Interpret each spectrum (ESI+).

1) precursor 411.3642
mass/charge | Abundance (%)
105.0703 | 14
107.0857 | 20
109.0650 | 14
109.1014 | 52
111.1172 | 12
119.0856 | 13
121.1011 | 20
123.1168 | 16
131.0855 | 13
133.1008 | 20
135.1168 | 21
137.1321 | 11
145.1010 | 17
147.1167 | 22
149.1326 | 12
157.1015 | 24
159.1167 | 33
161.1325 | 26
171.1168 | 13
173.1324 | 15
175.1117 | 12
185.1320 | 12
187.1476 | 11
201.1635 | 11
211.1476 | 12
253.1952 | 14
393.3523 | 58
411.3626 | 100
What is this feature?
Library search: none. No formula scored well. Small ions: 173.1324 C13H17+, 171.1168 C13H15+, 161.1325 C12H17+, 159.1167 C12H15+, 157.1015 C12H13+, 149.1326 C11H17+, 147.1167 C11H15+, 145.1010 C11H13+, 137.1321 C10H17+, 135.1168 C10H15+, 133.1008 C10H13+, 131.0855 C10H11+, 123.1168 C9H15+, 119.0856 C9H11+, 111.1172 C8H15+, 109.1014 C8H13+, 109.0650 C7H9O+, 107.0857 C8H11+, 105.0703 C8H9+. It comes off at 7.4 min.

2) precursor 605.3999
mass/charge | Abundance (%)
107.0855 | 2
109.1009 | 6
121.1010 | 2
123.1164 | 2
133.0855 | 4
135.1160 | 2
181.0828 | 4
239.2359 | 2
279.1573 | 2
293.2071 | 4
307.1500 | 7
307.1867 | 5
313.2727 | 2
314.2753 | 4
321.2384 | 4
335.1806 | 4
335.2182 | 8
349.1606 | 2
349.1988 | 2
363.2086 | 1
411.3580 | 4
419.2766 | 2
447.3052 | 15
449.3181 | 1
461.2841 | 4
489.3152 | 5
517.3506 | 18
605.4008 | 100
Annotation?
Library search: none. No formula scored well. Small ions: 133.0855 C6H13O3+, 123.1164 C9H15+, 109.1009 C8H13+, 107.0855 C8H11+. Often a marker: 133.0855 (polyethylene glycol unit); isomers are possible. It comes off at 7.4 min.

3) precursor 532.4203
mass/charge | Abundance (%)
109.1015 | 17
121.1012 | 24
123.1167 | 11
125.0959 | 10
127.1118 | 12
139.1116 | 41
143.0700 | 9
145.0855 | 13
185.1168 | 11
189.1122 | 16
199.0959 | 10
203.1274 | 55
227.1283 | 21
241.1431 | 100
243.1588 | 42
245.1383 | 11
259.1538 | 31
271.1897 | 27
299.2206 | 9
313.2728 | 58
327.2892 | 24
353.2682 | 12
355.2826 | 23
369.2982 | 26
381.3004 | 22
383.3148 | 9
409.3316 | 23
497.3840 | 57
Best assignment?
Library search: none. No formula scored well. Small ions: 145.0855 C7H13O3+, 143.0700 C7H11O3+, 139.1116 C9H15O+, 127.1118 C8H15O+, 125.0959 C8H13O+, 123.1167 C9H15+, 109.1015 C8H13+. It comes off at 7.3 min.

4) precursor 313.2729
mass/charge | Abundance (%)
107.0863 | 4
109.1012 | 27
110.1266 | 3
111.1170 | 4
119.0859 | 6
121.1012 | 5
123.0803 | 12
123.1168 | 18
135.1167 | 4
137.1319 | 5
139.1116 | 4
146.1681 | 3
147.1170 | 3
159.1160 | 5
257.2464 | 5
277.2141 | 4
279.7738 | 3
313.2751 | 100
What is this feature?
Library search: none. No formula scored well. Small ions: 139.1116 C9H15O+, 137.1319 C10H17+, 123.1168 C9H15+, 111.1170 C8H15+, 109.1012 C8H13+. It comes off at 7.4 min.

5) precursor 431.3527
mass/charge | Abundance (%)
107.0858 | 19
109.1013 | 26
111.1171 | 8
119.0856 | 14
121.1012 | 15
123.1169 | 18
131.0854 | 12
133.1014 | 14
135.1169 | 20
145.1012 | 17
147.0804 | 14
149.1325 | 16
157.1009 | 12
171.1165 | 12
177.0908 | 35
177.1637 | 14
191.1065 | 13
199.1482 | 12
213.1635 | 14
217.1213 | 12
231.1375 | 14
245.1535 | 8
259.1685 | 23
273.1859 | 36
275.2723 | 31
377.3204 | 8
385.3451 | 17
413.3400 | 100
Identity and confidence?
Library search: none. No formula scored well. Small ions: 171.1165 C13H15+, 157.1009 C12H13+, 149.1325 C11H17+, 145.1012 C11H13+, 135.1169 C10H15+, 133.1014 C10H13+, 131.0854 C10H11+, 123.1169 C9H15+, 119.0856 C9H11+, 111.1171 C8H15+, 109.1013 C8H13+, 107.0858 C8H11+. It comes off at 7.5 min.

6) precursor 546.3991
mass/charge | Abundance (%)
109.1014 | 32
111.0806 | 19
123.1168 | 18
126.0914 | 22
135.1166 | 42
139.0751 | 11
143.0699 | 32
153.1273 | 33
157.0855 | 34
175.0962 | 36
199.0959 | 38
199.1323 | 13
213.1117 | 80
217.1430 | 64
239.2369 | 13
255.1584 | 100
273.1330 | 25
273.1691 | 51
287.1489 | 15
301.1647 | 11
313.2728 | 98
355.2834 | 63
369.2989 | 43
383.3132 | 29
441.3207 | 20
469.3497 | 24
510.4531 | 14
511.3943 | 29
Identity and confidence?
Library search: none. No formula scored well. Small ions: 157.0855 C8H13O3+, 153.1273 C10H17O+, 143.0699 C7H11O3+, 135.1166 C10H15+, 126.0914 C7H12NO+, 123.1168 C9H15+, 111.0806 C7H11O+, 109.1014 C8H13+. It comes off at 7.4 min.

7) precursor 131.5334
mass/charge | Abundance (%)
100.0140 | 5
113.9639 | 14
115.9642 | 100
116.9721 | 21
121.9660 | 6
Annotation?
Reads as inorganic or metal-containing ion. It comes off at 7.2 min.

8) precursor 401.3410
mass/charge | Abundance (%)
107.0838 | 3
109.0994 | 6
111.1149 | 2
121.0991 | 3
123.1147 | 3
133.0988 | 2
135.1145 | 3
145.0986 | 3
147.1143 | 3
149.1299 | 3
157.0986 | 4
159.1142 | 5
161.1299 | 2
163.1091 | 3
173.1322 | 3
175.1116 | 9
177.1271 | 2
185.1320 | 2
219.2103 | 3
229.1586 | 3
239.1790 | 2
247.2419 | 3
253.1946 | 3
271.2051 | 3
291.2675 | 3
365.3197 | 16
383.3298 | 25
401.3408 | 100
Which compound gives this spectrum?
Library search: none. No formula scored well. Small ions: 173.1322 C13H17+. It comes off at 7.4 min.

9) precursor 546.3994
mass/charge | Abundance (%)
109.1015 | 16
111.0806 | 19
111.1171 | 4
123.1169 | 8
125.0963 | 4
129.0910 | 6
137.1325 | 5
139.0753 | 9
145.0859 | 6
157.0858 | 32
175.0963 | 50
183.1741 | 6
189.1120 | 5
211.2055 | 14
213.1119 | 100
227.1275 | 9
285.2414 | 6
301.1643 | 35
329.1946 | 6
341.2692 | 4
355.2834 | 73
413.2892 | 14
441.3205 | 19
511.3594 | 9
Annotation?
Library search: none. No formula scored well. Small ions: 157.0858 C8H13O3+, 145.0859 C7H13O3+, 139.0753 C8H11O2+, 129.0910 C7H13O2+, 123.1169 C9H15+, 111.0806 C7H11O+, 109.1015 C8H13+. It comes off at 7.3 min.

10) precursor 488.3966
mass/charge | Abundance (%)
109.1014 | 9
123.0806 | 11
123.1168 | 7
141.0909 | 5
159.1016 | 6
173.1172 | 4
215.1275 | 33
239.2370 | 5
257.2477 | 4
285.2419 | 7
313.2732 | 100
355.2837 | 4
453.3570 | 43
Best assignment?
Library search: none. No formula scored well. Small ions: 159.1016 C8H15O3+, 141.0909 C8H13O2+, 123.1168 C9H15+, 123.0806 C8H11O+, 109.1014 C8H13+. It comes off at 7.3 min.

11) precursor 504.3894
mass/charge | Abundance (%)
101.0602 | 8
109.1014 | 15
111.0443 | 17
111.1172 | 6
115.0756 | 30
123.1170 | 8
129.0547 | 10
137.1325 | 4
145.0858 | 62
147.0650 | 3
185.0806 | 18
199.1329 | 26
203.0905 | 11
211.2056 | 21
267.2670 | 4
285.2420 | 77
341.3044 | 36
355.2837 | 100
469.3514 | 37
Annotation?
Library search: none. No formula scored well. Small ions: 145.0858 C7H13O3+, 129.0547 C6H9O3+, 123.1170 C9H15+, 115.0756 C6H11O2+, 111.1172 C8H15+, 111.0443 C6H7O2+, 109.1014 C8H13+, 101.0602 C5H9O2+. It comes off at 7.3 min.

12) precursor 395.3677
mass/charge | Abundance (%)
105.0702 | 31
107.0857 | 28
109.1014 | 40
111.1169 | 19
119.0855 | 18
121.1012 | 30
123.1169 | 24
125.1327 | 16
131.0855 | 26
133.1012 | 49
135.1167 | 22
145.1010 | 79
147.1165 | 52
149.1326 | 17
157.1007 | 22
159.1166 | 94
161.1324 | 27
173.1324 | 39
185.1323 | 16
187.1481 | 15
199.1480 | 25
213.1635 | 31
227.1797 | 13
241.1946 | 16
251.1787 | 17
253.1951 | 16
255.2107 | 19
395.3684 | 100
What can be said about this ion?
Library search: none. No formula scored well. Small ions: 173.1324 C13H17+, 161.1324 C12H17+, 159.1166 C12H15+, 157.1007 C12H13+, 149.1326 C11H17+, 147.1165 C11H15+, 145.1010 C11H13+, 135.1167 C10H15+, 133.1012 C10H13+, 131.0855 C10H11+, 125.1327 C9H17+, 123.1169 C9H15+, 119.0855 C9H11+, 111.1169 C8H15+, 109.1014 C8H13+, 107.0857 C8H11+, 105.0702 C8H9+. It comes off at 7.3 min.

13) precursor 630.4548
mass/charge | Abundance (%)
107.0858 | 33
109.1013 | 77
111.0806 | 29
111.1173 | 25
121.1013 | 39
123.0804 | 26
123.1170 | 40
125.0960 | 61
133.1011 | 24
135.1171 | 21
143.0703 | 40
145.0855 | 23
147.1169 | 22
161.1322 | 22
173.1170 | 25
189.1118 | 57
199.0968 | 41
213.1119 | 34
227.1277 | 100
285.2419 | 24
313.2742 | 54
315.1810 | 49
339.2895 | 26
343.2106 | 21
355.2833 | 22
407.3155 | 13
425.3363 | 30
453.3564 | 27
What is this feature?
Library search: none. No formula scored well. Small ions: 173.1170 C9H17O3+, 161.1322 C12H17+, 147.1169 C11H15+, 145.0855 C7H13O3+, 143.0703 C7H11O3+, 135.1171 C10H15+, 133.1011 C10H13+, 125.0960 C8H13O+, 123.1170 C9H15+, 123.0804 C8H11O+, 111.1173 C8H15+, 111.0806 C7H11O+, 109.1013 C8H13+, 107.0858 C8H11+. It comes off at 7.3 min.

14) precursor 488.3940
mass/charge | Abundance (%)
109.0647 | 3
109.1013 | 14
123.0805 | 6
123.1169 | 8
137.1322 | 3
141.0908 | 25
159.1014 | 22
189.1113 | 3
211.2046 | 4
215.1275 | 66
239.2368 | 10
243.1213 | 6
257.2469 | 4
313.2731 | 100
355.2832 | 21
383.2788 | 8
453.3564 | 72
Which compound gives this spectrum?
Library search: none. No formula scored well. Small ions: 159.1014 C8H15O3+, 141.0908 C8H13O2+, 123.1169 C9H15+, 123.0805 C8H11O+, 109.1013 C8H13+. It comes off at 7.4 min.

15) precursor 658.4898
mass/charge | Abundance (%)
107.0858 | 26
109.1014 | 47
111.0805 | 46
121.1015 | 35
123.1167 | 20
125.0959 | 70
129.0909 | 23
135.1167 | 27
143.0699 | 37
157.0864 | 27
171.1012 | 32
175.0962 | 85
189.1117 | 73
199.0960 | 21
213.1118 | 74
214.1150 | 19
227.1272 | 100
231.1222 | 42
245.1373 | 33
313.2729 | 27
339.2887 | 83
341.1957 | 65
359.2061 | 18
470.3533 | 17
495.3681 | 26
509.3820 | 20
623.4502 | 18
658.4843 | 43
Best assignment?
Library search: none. No formula scored well. Small ions: 171.1012 C9H15O3+, 157.0864 C8H13O3+, 143.0699 C7H11O3+, 135.1167 C10H15+, 129.0909 C7H13O2+, 125.0959 C8H13O+, 123.1167 C9H15+, 111.0805 C7H11O+, 109.1014 C8H13+, 107.0858 C8H11+. It comes off at 7.4 min.

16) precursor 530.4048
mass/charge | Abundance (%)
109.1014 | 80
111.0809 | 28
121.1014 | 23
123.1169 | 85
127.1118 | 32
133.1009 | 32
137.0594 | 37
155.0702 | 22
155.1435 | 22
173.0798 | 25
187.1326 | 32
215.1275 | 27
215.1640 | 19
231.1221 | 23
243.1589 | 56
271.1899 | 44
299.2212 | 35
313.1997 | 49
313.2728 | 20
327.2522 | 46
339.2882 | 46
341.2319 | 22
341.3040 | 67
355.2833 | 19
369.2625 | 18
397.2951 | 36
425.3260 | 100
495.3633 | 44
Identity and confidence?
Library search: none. No formula scored well. Small ions: 155.1435 C10H19O+, 155.0702 C8H11O3+, 133.1009 C10H13+, 127.1118 C8H15O+, 123.1169 C9H15+, 111.0809 C7H11O+, 109.1014 C8H13+. It comes off at 7.5 min.

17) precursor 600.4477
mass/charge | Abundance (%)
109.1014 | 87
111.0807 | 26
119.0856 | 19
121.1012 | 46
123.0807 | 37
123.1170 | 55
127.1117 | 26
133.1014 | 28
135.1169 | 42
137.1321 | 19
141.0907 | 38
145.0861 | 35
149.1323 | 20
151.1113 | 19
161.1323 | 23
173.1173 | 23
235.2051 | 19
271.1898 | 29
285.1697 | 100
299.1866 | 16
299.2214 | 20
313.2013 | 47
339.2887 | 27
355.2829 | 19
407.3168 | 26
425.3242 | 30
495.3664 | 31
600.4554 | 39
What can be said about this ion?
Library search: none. No formula scored well. Small ions: 173.1173 C9H17O3+, 161.1323 C12H17+, 151.1113 C10H15O+, 149.1323 C11H17+, 145.0861 C7H13O3+, 141.0907 C8H13O2+, 137.1321 C10H17+, 135.1169 C10H15+, 133.1014 C10H13+, 127.1117 C8H15O+, 123.1170 C9H15+, 123.0807 C8H11O+, 119.0856 C9H11+, 111.0807 C7H11O+, 109.1014 C8H13+. It comes off at 7.4 min.

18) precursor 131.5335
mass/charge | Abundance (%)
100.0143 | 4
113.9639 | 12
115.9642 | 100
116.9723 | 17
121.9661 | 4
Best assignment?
Reads as inorganic or metal-containing ion. It comes off at 7.5 min.

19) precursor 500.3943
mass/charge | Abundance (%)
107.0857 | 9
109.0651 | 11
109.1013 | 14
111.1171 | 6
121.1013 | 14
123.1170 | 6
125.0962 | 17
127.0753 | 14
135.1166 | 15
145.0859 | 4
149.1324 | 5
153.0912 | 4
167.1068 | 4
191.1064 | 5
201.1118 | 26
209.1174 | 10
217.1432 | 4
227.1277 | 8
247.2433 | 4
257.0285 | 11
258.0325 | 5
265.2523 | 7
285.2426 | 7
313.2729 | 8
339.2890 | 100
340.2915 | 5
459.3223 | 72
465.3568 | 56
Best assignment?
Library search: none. No formula scored well. Small ions: 149.1324 C11H17+, 135.1166 C10H15+, 127.0753 C7H11O2+, 125.0962 C8H13O+, 123.1170 C9H15+, 111.1171 C8H15+, 109.1013 C8H13+, 109.0651 C7H9O+, 107.0857 C8H11+. It comes off at 7.3 min.

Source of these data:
The study covers: Homo sapiens, Felis catus
Acquired on: qExactive
Study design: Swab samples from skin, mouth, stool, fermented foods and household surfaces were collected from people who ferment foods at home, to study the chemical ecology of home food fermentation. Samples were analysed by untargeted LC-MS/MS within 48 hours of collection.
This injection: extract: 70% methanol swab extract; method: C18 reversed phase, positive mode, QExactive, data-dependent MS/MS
Dataset: Fermentation Festival Samples GNPS
Keywords: Fermentation
